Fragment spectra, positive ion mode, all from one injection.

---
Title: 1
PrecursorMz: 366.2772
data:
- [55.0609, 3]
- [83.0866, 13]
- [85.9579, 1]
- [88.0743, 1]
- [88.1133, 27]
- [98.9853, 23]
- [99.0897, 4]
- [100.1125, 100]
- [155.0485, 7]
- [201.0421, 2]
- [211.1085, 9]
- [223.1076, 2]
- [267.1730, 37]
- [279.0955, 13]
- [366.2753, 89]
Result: Ion formula probably C18H41NO4P+. Class: Organic phosphoric acids and derivatives. RT = 63 s.
Peak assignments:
83.0866 C6H11+
88.1133 C5H14N+
98.9853 H4O4P+
100.1125 C6H14N+
211.1085 C8H20O4P+
267.1730 C12H28O4P+ loss of C6H13N
366.2753 C18H41NO4P+ (precursor)

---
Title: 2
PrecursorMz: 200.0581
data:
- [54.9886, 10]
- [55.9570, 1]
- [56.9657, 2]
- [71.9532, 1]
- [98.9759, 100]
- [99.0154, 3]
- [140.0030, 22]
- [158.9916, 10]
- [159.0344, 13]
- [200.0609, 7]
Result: Probably not a sample metabolite as such: calcium adduct ion, CaC7H14NO3+. RT = 64 s

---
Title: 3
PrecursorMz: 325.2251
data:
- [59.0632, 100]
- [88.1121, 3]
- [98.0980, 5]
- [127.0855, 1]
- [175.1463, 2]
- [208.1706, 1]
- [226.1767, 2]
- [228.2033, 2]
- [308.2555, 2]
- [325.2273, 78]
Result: The ion is C14H34N2O4P+. This ion alone may not settle the call. Much of the strong signal is not assigned to this ion. RT = 65 s

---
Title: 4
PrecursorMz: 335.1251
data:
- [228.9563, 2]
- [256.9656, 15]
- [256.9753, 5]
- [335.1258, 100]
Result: The ion is C19H20NaO4+. This ion alone may not settle the call. RT = 65 s

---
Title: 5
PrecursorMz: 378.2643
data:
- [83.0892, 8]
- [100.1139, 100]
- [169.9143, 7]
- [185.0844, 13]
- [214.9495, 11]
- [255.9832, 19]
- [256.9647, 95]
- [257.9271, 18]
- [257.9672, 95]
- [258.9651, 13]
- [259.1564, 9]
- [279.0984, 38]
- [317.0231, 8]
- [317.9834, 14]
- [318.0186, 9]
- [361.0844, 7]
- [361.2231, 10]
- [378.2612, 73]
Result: Ion formula probably C22H36NO4+. A better scan would help confirm this. Much of the strong signal is not assigned to this ion. RT = 68 s

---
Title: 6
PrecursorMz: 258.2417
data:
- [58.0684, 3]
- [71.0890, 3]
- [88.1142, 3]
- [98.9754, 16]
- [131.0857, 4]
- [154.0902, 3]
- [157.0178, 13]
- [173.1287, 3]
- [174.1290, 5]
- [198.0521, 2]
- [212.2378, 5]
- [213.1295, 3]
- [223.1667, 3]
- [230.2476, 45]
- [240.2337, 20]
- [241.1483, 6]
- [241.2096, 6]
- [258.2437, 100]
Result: Likely formula C15H31NO2 ([M+H]+, ion C15H32NO2+). A better scan would help confirm this. RT = 75 s.
Peak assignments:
212.2378 C14H30N+ loss of CH2O2
230.2476 C14H32NO+ loss of CO
240.2337 C15H30NO+ loss of H2O
258.2437 C15H32NO2+ (precursor)

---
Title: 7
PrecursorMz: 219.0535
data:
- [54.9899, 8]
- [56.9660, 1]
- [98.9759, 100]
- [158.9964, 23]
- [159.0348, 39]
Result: Likely metal adduct ion. RT = 77 s

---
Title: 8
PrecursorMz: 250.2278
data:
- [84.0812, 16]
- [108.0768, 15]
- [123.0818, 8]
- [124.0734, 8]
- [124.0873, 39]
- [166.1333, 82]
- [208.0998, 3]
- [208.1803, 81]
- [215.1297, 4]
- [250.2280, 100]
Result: Likely formula C15H27N3 ([M+H]+, ion C15H28N3+). RT = 77 s.
Peak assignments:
84.0812 C5H10N+
124.0873 C6H10N3+
166.1333 C9H16N3+ loss of C6H12
208.1803 C12H22N3+ loss of C3H6
250.2280 C15H28N3+ (precursor)

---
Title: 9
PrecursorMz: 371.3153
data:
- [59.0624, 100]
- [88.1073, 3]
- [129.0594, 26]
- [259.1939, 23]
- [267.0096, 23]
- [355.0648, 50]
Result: Ion formula probably C22H43O4+. The call may need more than this one scan. RT = 78 s

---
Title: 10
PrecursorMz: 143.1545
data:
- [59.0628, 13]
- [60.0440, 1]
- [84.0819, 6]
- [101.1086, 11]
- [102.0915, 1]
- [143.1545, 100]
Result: Likely formula C8H18N2 ([M+H]+, ion C8H19N2+). Class: Organonitrogen compounds. RT = 79 s.
Peak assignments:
84.0819 C5H10N+ loss of C3H9N
101.1086 C5H13N2+ loss of C3H6
143.1545 C8H19N2+ (precursor)

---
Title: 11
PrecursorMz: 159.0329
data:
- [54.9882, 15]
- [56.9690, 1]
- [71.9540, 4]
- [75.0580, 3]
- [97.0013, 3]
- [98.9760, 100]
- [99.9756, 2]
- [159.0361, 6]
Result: Likely inorganic or metal-containing ion. RT = 79 s

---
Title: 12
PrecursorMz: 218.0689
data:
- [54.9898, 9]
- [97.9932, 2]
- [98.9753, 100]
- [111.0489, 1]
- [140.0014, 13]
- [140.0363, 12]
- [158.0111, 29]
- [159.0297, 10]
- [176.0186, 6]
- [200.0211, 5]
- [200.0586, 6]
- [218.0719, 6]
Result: Probably not a sample metabolite as such: calcium adduct ion, CaC7H16NO4+. RT = 80 s

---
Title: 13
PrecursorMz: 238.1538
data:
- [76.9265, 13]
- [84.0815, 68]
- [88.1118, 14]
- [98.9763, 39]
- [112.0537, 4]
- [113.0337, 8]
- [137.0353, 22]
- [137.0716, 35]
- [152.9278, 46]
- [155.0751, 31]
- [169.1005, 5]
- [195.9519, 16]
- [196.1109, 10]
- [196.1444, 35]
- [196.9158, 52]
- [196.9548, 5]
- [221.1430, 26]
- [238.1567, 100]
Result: Precursor loses C2H2O to 196.1444. Small ions: 88.1118 C5H14N+, 84.0815 C5H10N+. No formula scored well. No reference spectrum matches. RT = 80 s

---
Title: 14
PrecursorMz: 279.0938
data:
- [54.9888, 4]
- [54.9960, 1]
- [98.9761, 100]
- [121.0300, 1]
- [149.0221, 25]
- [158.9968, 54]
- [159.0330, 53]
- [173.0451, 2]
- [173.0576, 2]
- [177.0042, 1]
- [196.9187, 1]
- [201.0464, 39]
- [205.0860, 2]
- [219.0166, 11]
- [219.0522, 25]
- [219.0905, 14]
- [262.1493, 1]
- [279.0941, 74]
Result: The ion is C18H16OP+. Much of the strong signal is not assigned to this ion. RT = 80 s

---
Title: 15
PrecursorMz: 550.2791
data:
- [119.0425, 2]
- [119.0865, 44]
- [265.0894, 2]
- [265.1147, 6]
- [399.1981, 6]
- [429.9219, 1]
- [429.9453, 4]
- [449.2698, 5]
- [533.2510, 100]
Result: Ion formula probably C32H40NO7+. RT = 81 s.
Peak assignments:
119.0865 C9H11+
449.2698 C29H37O4+
533.2510 C32H37O7+ loss of NH3

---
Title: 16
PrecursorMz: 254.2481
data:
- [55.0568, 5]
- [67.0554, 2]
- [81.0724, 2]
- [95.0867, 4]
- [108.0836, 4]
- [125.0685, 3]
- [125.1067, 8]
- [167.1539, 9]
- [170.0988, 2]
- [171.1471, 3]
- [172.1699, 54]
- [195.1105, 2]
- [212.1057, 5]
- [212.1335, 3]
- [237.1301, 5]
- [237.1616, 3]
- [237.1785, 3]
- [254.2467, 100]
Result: Ion formula probably C16H32NO+. RT = 83 s.
Peak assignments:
67.0554 C5H7+
95.0867 C7H11+
172.1699 C10H22NO+ loss of C6H10
254.2467 C16H32NO+ (precursor)

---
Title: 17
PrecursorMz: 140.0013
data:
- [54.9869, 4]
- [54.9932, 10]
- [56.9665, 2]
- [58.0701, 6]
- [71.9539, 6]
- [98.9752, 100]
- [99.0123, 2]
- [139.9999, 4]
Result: Likely inorganic or metal-containing ion. RT = 85 s

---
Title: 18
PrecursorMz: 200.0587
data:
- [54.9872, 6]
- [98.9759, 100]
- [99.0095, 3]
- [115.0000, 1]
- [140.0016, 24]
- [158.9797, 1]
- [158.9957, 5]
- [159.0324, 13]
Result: Probably not a sample metabolite as such: calcium adduct ion, CaC7H14NO3+. RT = 85 s

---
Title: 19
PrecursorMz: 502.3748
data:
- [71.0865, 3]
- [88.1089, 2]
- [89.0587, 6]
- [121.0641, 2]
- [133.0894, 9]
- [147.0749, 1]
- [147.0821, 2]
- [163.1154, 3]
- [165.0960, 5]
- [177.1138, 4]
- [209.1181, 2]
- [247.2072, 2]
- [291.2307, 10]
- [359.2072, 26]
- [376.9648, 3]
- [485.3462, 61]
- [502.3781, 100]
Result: Likely formula C27H48O7 ([M+NH4]+, ion C27H52NO7+). Class: Benzene and substituted derivatives. RT = 86 s.
Peak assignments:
71.0865 C5H11+
247.2072 C17H27O+
359.2072 C18H31O7+
485.3462 C27H49O7+ loss of NH3
502.3781 C27H52NO7+ (precursor)
Structure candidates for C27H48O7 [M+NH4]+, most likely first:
0.13 CCCCCCC(C)(C)c1ccc(OCCOCCOCCOCCOCCOCCO)cc1
0.12 CCCCCCCCCc1ccc(OCCOCCOCCOCCOCCOCCO)cc1
0.75 not listed

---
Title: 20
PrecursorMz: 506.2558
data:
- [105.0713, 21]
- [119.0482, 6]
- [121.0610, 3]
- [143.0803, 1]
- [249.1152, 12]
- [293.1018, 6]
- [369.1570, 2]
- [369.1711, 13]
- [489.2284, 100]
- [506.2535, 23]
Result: Ion formula probably C30H36NO6+. RT = 86 s.
Peak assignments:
105.0713 C8H9+
119.0482 C8H7O+
293.1018 C15H17O6+
369.1711 C22H25O5+
489.2284 C30H33O6+ loss of NH3
506.2535 C30H36NO6+ (precursor)

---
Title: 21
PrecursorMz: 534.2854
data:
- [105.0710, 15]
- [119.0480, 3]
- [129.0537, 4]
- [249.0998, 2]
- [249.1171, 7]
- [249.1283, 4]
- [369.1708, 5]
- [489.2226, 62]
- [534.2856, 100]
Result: Formula candidates: C32H40NO6+ 0.16. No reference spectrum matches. RT = 86 s

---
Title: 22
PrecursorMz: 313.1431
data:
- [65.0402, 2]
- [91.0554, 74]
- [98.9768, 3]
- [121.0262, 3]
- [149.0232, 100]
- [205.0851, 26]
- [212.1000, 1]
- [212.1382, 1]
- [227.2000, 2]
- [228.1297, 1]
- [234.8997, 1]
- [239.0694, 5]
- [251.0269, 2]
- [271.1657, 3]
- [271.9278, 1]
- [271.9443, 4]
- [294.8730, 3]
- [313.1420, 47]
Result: Likely Benzyl butyl phthalate, CCCCOC(=O)c1ccccc1C(=O)OCc1ccccc1 or a close isomer (C19H20O4, [M+H]+). Class: Benzene and substituted derivatives. RT = 88 s.
Peak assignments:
91.0554 C7H7+
149.0232 C8H5O3+
205.0851 C12H13O3+
239.0694 C15H11O3+ loss of C4H10O
313.1420 C19H21O4+ (precursor)
Structure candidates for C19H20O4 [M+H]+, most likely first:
0.45 Benzyl butyl phthalate, CCCCOC(=O)c1ccccc1C(=O)OCc1ccccc1
0.55 not listed

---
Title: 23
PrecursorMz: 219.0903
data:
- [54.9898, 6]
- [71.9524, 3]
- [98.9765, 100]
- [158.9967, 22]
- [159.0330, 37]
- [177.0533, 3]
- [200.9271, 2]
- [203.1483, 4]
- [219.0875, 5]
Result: Likely metal adduct ion. RT = 91 s

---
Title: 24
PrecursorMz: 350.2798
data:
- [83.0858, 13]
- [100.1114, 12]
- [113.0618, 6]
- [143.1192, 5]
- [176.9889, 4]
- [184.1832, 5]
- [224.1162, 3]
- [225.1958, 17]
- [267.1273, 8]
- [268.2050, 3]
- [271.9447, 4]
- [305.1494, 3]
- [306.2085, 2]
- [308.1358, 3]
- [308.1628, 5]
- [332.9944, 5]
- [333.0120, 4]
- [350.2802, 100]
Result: Ion formula probably C20H36N3O2+. RT = 92 s.
Peak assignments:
83.0858 C6H11+
100.1114 C6H14N+
143.1192 C7H15N2O+
225.1958 C13H25N2O+
350.2802 C20H36N3O2+ (precursor)
Structure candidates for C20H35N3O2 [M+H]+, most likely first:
0.31 1,3-dicyclohexyl-1-(cyclohexylcarbamoyl)urea, O=C(NC1CCCCC1)N(C(=O)NC1CCCCC1)C1CCCCC1
0.69 not listed

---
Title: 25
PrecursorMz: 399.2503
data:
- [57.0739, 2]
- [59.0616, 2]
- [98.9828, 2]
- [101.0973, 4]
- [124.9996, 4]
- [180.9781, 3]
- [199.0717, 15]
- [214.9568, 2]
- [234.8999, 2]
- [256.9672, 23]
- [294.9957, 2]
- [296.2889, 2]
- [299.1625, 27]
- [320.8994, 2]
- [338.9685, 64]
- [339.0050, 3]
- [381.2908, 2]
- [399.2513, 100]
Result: Ion formula probably C18H40O7P+. RT = 93 s

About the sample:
Run type: standard
Material: lipid standards
Method: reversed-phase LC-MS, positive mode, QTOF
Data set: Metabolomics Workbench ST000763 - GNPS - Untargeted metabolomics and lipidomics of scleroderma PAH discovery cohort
